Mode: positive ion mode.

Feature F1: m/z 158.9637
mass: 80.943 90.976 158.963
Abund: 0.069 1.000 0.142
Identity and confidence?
Probably not a sample metabolite as such: salt cluster ion, C2H2O4Na3+. This scan alone may not settle the call. (p = 0.95). Retention time: 9.8 min.

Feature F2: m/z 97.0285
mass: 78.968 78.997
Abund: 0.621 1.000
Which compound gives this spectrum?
Best ion formula, uncertain: C5H5O2+. This scan alone may not settle the call. Retention time: 10.0 min.

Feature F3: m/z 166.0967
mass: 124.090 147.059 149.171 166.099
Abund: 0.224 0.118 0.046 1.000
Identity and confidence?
The ion is C8H12N3O+. This scan alone may not settle the call. Retention time: 9.6 min.

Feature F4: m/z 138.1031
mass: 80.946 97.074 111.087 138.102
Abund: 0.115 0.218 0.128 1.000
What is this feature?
Best ion formula, uncertain: C7H12N3+. This scan alone may not settle the call. Retention time: 9.8 min.

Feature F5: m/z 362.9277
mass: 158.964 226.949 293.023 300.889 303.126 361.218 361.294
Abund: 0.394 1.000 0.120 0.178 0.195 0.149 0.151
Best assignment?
Likely inorganic or metal-containing ion. This scan alone may not settle the call. (p = 0.78). Retention time: 9.7 min.

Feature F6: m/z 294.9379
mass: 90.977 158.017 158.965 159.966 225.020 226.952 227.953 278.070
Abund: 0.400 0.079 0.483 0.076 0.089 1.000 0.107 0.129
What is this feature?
Probably not a sample metabolite as such: salt cluster ion, C4O4F6Na3+. (p = 0.97). Retention time: 9.9 min.

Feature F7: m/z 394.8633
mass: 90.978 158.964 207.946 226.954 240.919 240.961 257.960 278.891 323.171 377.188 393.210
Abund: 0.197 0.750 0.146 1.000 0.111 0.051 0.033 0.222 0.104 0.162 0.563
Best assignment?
Likely inorganic or metal-containing ion. (p = 0.80). Retention time: 9.8 min.

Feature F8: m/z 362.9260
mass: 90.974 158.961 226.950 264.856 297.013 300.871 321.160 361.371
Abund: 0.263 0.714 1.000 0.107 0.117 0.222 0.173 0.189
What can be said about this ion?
Likely inorganic or metal-containing ion. (p = 0.80). Retention time: 9.6 min.

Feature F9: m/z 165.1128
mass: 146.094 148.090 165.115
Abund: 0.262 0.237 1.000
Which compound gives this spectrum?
Best ion formula, uncertain: C8H13N4+. This scan alone may not settle the call. Retention time: 9.9 min.

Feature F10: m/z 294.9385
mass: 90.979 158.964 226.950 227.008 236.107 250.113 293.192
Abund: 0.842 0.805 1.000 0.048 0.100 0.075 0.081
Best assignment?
Probably not a sample metabolite as such: salt cluster ion, C4O4F6Na3+. (p = 0.97). Retention time: 9.9 min.

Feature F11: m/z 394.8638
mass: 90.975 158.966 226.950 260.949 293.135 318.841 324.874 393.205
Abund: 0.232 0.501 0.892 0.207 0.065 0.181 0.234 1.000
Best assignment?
Likely inorganic or metal-containing ion. (p = 0.80). Retention time: 9.8 min.

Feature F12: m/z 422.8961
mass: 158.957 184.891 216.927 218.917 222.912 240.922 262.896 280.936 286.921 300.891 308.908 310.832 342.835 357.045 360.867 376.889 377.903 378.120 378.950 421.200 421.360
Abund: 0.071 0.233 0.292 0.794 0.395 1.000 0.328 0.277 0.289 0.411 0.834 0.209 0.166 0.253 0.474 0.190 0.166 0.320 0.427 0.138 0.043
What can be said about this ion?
Precursor loses CH2O2 to 376.889. Tentative formulas, best first: C11H8BrN2O7S2+ (78% of fragment height). Retention time: 9.8 min.

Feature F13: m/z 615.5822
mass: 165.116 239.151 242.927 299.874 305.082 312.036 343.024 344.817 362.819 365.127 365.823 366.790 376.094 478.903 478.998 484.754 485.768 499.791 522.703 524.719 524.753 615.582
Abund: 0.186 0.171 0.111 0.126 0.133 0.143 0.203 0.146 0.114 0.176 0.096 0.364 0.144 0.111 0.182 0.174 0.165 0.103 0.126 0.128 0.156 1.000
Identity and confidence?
Best ion formula, uncertain: C38H76N2NaO2+. Another ion of the same compound would help confirm this. Much of the strong signal is not assigned to this ion. Retention time: 9.6 min.

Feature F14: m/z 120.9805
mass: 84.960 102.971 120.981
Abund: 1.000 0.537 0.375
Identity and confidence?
Precursor loses H2O to 102.971, 2 H2O to 84.960. Retention time: 10.0 min.

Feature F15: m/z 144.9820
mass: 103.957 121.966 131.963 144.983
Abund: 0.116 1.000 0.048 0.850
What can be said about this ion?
Likely inorganic or metal-containing ion. (p = 0.80). Retention time: 9.6 min.

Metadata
Species: Homo sapiens
Instrument: maXis
Method: C18 reverse phase, ESI positive, maXis
Material: facial skin swab
Extract: ethanol-water 1:1
Clinical group: healthy
Project: Shiseido skin samples
